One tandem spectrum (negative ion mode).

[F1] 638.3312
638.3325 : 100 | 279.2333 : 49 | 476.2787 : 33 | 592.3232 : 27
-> Ion formula probably C29H53NO12P-.
Fragment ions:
- 279.2333 C18H31O2-
- 476.2787 C23H43NO7P-
- 638.3325 precursor
